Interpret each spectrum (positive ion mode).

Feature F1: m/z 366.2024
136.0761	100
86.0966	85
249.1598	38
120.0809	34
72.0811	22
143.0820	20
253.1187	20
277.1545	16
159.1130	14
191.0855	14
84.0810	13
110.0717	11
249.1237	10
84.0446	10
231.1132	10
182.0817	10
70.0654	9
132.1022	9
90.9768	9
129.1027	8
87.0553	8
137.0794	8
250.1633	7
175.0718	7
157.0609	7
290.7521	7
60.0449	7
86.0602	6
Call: Tentatively Leu-Tyr-Ala, CC(C)CC(N)C(=O)NC(Cc1ccc(O)cc1)C(=O)NC(C)C(=O)O or a related isomer (C18H27N3O5, [M+H]+). Estimated probability 0.51. tR 77 s.
Fragment ions: 60.0449: C2H6NO+; 70.0654: C4H8N+; 72.0811: C4H10N+; 84.0446: C4H6NO+; 84.0810: C5H10N+; 86.0602: C4H8NO+; 86.0966: C5H12N+; 87.0553: C3H7N2O+; 110.0717: C5H8N3+; 120.0809: C8H10N+; 129.1027: C6H13N2O+; 132.1022: C6H14NO2+; 136.0761: C8H10NO+; 143.0820: C6H11N2O2+; 157.0609: C6H9N2O3+; 159.1130: C7H15N2O2+; 175.0718: C6H11N2O4+; 182.0817: C9H12NO3+; 191.0855: C15H11+; 231.1132: C13H15N2O2+; 249.1237: C13H17N2O3+; 249.1598: C14H21N2O2+; 253.1187: C12H17N2O4+; 277.1545: C15H21N2O3+ (C3H7NO2 lost)
Structure candidates for C18H27N3O5 [M+H]+, most likely first: Leu-Tyr-Ala, CC(C)CC(N)C(=O)NC(Cc1ccc(O)cc1)C(=O)NC(C)C(=O)O (0.10); Ile-Tyr-Ala, CCC(C)C(N)C(=O)NC(Cc1ccc(O)cc1)C(=O)NC(C)C(=O)O (0.06); other (0.84)

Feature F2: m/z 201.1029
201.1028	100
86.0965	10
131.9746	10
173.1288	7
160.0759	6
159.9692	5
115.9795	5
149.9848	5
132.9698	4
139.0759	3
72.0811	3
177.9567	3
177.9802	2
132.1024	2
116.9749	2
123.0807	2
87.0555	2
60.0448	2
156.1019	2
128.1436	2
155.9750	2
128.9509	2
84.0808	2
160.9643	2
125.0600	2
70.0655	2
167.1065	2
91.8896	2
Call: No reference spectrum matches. No confident formula. Fragments with one fitting formula: 123.0807 C8H11O+. tR 128 s.

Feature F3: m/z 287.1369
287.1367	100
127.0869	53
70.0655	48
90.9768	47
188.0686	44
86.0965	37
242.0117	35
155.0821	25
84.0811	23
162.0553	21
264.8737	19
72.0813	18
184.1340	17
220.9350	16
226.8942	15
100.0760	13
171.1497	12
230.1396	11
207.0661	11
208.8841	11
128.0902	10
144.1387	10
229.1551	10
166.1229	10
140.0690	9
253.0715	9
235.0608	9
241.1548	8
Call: Tentative composition C14H20N2NaO3+. Estimated probability 0.66. tR 88 s.
Fragment ions: 70.0655: C4H8N+; 72.0813: C4H10N+; 84.0811: C5H10N+; 86.0965: C5H12N+; 100.0760: C5H10NO+; 127.0869: C6H11N2O+; 140.0690: C5H11NNaO2+; 144.1387: C8H18NO+; 155.0821: C7H11N2O2+; 162.0553: C9H8NO2+; 166.1229: C10H16NO+; 184.1340: C10H18NO2+; 188.0686: C9H11NNaO2+ (C5H9NO lost); 230.1396: C12H19N2NaO+•; 287.1367: C14H20N2NaO3+ (precursor)
Structure candidates for C14H20N2O3 [M+Na]+, most likely first: Vorinostat, O=C(CCCCCCC(=O)Nc1ccccc1)NO (0.25); Propacetamol, CCN(CC)CC(=O)Oc1ccc(NC(C)=O)cc1 (0.04); other (0.71)

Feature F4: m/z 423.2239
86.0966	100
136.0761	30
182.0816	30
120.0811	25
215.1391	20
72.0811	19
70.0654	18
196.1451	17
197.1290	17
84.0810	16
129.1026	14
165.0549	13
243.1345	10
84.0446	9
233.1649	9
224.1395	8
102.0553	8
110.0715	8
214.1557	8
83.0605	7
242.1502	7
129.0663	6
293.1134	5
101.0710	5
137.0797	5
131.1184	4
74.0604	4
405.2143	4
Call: Tentatively Gln-Leu-Tyr, CC(C)CC(NC(=O)C(N)CCC(N)=O)C(=O)NC(Cc1ccc(O)cc1)C(=O)O or a related isomer (C20H30N4O6, [M+H]+). Likely class: Polypeptides. Estimated probability 0.52. tR 132 s.
Fragment ions: 70.0654: C4H8N+; 72.0811: C4H10N+; 74.0604: C3H8NO+; 83.0605: C4H7N2+; 84.0446: C4H6NO+; 84.0810: C5H10N+; 86.0966: C5H12N+; 101.0710: C4H9N2O+; 102.0553: C4H8NO2+; 110.0715: C5H8N3+; 120.0811: C8H10N+; 129.0663: C5H9N2O2+; 129.1026: C6H13N2O+; 131.1184: C6H15N2O+; 136.0761: C8H10NO+; 165.0549: C9H9O3+; 182.0816: C9H12NO3+; 196.1451: C10H18N3O+; 197.1290: C10H17N2O2+; 214.1557: C10H20N3O2+; 215.1391: C10H19N2O3+; 224.1395: C11H18N3O2+; 233.1649: C14H21N2O+; 242.1502: C11H20N3O3+; 243.1345: C11H19N2O4+; 293.1134: C14H17N2O5+; 405.2143: C20H29N4O5+ (H2O lost)

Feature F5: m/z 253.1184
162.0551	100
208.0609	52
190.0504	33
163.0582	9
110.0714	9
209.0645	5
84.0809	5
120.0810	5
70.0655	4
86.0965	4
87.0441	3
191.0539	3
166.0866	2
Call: C12H17N2O4+; most likely C12H13NO4 as [M+NH4]+. No structure assigned. Estimated probability 0.85. tR 116 s.
Fragment ions: 84.0809: C5H10N+; 120.0810: C8H10N+; 162.0551: C9H8NO2+ (C3H9NO2 lost); 190.0504: C10H8NO3+ (C2H9NO lost); 208.0609: C10H10NO4+ (C2H7N lost)

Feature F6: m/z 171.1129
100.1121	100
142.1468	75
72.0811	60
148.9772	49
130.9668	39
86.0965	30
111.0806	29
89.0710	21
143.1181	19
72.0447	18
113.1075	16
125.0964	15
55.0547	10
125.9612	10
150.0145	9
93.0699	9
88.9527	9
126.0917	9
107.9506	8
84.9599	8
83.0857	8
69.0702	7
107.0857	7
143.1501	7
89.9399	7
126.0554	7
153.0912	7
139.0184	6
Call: C8H15N2O2+; most likely C8H14N2O2 as [M+H]+. No structure assigned. Estimated probability 0.78. tR 123 s.
Fragment ions: 55.0547: C4H7+; 69.0702: C5H9+; 72.0447: C3H6NO+ (C5H9NO lost); 72.0811: C4H10N+ (C4H5NO2 lost); 83.0857: C6H11+ (C2H4N2O2 lost); 86.0965: C5H12N+ (C3H3NO2 lost); 89.0710: C3H9N2O+ (C5H6O lost); 93.0699: C7H9+ (CH6N2O2 lost); 100.1121: C6H14N+ (C2HNO2 lost); 111.0806: C7H11O+ (CH4N2O lost); 113.1075: C6H13N2+ (C2H2O2 lost); 126.0554: C6H8NO2+ (C2H7N lost); 126.0917: C7H12NO+ (CH3NO lost); 143.1181: C7H15N2O+ (CO lost)
Structure candidates for C8H14N2O2 [M+H]+, most likely first: 2-methyl-5-propan-2-yl-2,5-dihydropyrazine-3,6-diol, CC1N=C(O)C(C(C)C)N=C1O (0.32); other (0.68)

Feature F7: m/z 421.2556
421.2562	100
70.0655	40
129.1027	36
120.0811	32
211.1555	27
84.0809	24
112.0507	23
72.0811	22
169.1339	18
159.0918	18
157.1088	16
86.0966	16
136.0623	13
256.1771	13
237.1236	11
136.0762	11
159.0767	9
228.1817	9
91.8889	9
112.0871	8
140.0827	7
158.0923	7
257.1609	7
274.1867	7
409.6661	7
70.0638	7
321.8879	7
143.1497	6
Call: Tentative composition C20H33N6O4+. Estimated probability 0.58. tR 83 s.
Fragment ions: 70.0655: C4H8N+; 72.0811: C4H10N+; 84.0809: C5H10N+; 86.0966: C5H12N+; 112.0507: C4H6N3O+; 112.0871: C5H10N3+; 120.0811: C8H10N+; 129.1027: C6H13N2O+; 136.0623: C5H6N5+; 136.0762: C8H10NO+; 140.0827: C6H10N3O+; 157.1088: C6H13N4O+; 158.0923: C6H12N3O2+; 159.0767: C6H11N2O3+; 159.0918: C10H11N2+; 169.1339: C9H17N2O+; 211.1555: C10H19N4O+; 228.1817: C10H22N5O+; 237.1236: C12H17N2O3+; 256.1771: C11H22N5O2+; 257.1609: C11H21N4O3+; 421.2562: C20H33N6O4+ (precursor)
Structure candidates for C20H32N6O4 [M+H]+, most likely first: Val-Arg-Phe, CC(C)C(N)C(=O)NC(CCCN=C(N)N)C(=O)NC(Cc1ccccc1)C(=O)O (0.22); Arg-Val-Phe, CC(C)C(NC(=O)C(N)CCCN=C(N)N)C(=O)NC(Cc1ccccc1)C(=O)O (0.09); phenylalanylvalylarginine, CC(C)C(NC(=O)C(N)Cc1ccccc1)C(=O)NC(CCCN=C(N)N)C(=O)O (0.06); Arg-Phe-Val, CC(C)C(NC(=O)C(Cc1ccccc1)NC(=O)C(N)CCCN=C(N)N)C(=O)O (0.05); other (0.58)

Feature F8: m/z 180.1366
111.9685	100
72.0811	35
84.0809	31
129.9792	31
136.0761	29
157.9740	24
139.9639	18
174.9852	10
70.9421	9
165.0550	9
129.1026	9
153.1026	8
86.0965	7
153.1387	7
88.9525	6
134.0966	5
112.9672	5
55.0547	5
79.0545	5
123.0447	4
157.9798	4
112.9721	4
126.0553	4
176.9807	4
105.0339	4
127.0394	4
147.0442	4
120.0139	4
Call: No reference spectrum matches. No confident formula. Fragments with one fitting formula: 134.0966 C9H12N+, 86.0965 C5H12N+, 84.0809 C5H10N+, 72.0811 C4H10N+. Commonly read as 84.0809 (lysine or pipecolate immonium), though other structures fit. tR 74 s.

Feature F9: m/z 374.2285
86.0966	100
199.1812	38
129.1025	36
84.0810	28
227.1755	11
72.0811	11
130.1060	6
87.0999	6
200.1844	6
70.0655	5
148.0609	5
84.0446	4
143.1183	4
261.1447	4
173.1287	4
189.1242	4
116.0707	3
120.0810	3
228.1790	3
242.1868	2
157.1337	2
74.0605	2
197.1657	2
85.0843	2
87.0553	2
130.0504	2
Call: Tentatively Ile-Ile-Glu, CCC(C)C(N)C(=O)NC(C(=O)NC(CCC(=O)O)C(=O)O)C(C)CC or a related isomer (C17H31N3O6, [M+H]+). Estimated probability 0.51. tR 115 s.
Fragment ions: 70.0655: C4H8N+; 72.0811: C4H10N+; 84.0446: C4H6NO+; 84.0810: C5H10N+; 86.0966: C5H12N+; 129.1025: C6H13N2O+; 143.1183: C7H15N2O+; 148.0609: C5H10NO4+; 199.1812: C11H23N2O+; 227.1755: C12H23N2O2+; 261.1447: C11H21N2O5+
Structure candidates for C17H31N3O6 [M+H]+, most likely first: Ile-Ile-Glu, CCC(C)C(N)C(=O)NC(C(=O)NC(CCC(=O)O)C(=O)O)C(C)CC (0.16); Leu-Leu-Glu, CC(C)CC(N)C(=O)NC(CC(C)C)C(=O)NC(CCC(=O)O)C(=O)O (0.10); Ile-Leu-Glu, CCC(C)C(N)C(=O)NC(CC(C)C)C(=O)NC(CCC(=O)O)C(=O)O (0.07); Leu-Ile-Glu, CCC(C)C(NC(=O)C(N)CC(C)C)C(=O)NC(CCC(=O)O)C(=O)O (0.05); other (0.62)

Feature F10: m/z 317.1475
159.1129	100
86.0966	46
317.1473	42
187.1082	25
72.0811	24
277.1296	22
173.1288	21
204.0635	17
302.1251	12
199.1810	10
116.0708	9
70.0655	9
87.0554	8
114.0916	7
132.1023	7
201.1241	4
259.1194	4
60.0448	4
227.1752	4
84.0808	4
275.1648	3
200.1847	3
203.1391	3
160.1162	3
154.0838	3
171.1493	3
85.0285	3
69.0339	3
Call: Tentatively H-Leu-Tyr-OH, CC(C)CC(N)C(=O)NC(Cc1ccc(O)cc1)C(=O)O or a related isomer (C15H22N2O4, [M+Na]+). Likely class: Carboxylic acids and derivatives. This scan alone may not settle the call. Estimated probability 0.55. tR 119 s.
Fragment ions: 60.0448: C2H6NO+; 70.0655: C4H8N+; 72.0811: C4H10N+; 86.0966: C5H12N+; 87.0554: C3H7N2O+; 114.0916: C6H12NO+; 116.0708: C5H10NO2+; 132.1023: C6H14NO2+; 159.1129: C7H15N2O2+; 173.1288: C8H17N2O2+; 187.1082: C8H15N2O3+; 201.1241: C9H17N2O3+; 204.0635: C9H11NNaO3+; 277.1296: C13H20NNaO4+•; 302.1251: C14H19N2NaO4+•; 317.1473: C15H22N2NaO4+ (precursor)

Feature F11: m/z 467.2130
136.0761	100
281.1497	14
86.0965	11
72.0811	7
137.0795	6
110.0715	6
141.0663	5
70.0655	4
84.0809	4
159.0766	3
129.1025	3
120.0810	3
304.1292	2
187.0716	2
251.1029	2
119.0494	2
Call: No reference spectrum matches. No confident formula. Fragments with one fitting formula: 141.0663 C6H9N2O2+, 136.0761 C8H10NO+, 110.0715 C5H8N3+, 86.0965 C5H12N+, 72.0811 C4H10N+. Commonly read as 136.0761 (tyrosine immonium), though other structures fit. tR 124 s.

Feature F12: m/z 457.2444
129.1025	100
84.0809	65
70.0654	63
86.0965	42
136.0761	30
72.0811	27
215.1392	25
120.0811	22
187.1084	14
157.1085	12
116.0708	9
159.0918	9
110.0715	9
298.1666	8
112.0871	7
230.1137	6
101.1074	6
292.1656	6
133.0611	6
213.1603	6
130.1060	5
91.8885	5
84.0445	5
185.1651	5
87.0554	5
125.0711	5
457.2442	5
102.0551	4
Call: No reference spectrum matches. Candidate ion formulas, none certain: C24H33N4O5+ (97% of fragment height). Top candidate: [M+H]+ of C24H32N4O5. Assuming C24H33N4O5+: assigned ions: 292.1656 C15H22N3O3+, 230.1137 C9H16N3O4+, 215.1392 C10H19N2O3+, 213.1603 C11H21N2O2+, 187.1084 C8H15N2O3+, 185.1651 C10H21N2O+, 159.0918 C10H11N2+, 157.1085 C6H13N4O+, 136.0761 C8H10NO+, 133.0611 C4H9N2O3+, 129.1025 C6H13N2O+, 125.0711 C6H9N2O+, 120.0811 C8H10N+, 116.0708 C5H10NO2+, 112.0871 C5H10N3+, 110.0715 C5H8N3+, 102.0551 C4H8NO2+, 101.1074 C5H13N2+, 87.0554 C3H7N2O+, 86.0965 C5H12N+, 84.0809 C5H10N+, 84.0445 C4H6NO+, 72.0811 C4H10N+, 70.0654 C4H8N+. tR 130 s.

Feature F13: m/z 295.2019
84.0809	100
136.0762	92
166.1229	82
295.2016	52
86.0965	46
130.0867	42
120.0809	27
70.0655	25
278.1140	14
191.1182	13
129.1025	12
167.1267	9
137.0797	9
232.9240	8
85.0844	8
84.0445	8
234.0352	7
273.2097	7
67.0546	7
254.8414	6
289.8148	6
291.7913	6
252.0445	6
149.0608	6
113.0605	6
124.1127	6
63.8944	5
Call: Tentative composition C16H27N2O3+. Estimated probability 0.76. tR 114 s.
Fragment ions: 67.0546: C5H7+; 70.0655: C4H8N+; 84.0445: C4H6NO+; 84.0809: C5H10N+; 86.0965: C5H12N+; 113.0605: C6H9O2+; 120.0809: C8H10N+; 124.1127: C8H14N+; 129.1025: C6H13N2O+; 130.0867: C6H12NO2+; 136.0762: C8H10NO+; 149.0608: C9H9O2+; 166.1229: C10H16NO+; 191.1182: C11H15N2O+; 295.2016: C16H27N2O3+ (precursor)

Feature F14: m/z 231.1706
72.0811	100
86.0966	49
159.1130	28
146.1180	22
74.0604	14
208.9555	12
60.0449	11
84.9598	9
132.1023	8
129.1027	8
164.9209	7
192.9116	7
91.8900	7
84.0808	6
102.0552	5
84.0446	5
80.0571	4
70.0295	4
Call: Tentatively ValylIsoleucine, CCC(C)C(NC(=O)C(N)C(C)C)C(=O)O or a related isomer (C11H22N2O3, [M+H]+). Likely class: Carboxylic acids and derivatives. Estimated probability 0.59. tR 92 s.
Fragment ions: 60.0449: C2H6NO+; 72.0811: C4H10N+; 74.0604: C3H8NO+; 84.0446: C4H6NO+; 84.0808: C5H10N+; 86.0966: C5H12N+; 102.0552: C4H8NO2+; 129.1027: C6H13N2O+; 132.1023: C6H14NO2+ (C5H9NO lost); 146.1180: C7H16NO2+ (C4H7NO lost); 159.1130: C7H15N2O2+ (C4H8O lost)
Structure candidates for C11H22N2O3 [M+H]+, most likely first: Valylleucine, CC(C)CC(NC(=O)C(N)C(C)C)C(=O)O (0.12); ValylIsoleucine, CCC(C)C(NC(=O)C(N)C(C)C)C(=O)O (0.07); Leucylvaline, CC(C)CC(N)C(=O)NC(C(=O)O)C(C)C (0.04); other (0.77)

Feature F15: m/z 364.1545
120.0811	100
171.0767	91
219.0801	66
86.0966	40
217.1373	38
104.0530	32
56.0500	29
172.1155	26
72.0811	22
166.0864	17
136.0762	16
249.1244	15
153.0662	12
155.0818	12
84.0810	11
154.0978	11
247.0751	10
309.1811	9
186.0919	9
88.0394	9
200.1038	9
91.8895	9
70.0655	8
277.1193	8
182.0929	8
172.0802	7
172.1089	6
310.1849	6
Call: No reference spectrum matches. No confident formula. Fragments with one fitting formula: 171.0767 C7H11N2O3+, 155.0818 C7H11N2O2+, 154.0978 C7H12N3O+, 153.0662 C7H9N2O2+, 136.0762 C8H10NO+, 120.0811 C8H10N+, 88.0394 C3H6NO2+, 86.0966 C5H12N+, 84.0810 C5H10N+, 72.0811 C4H10N+, 70.0655 C4H8N+, 56.0500 C3H6N+. Commonly read as 136.0762 (tyrosine immonium), 120.0811 (phenylalanine immonium), 86.0966 (leucine or isoleucine immonium), though other structures fit. tR 84 s.
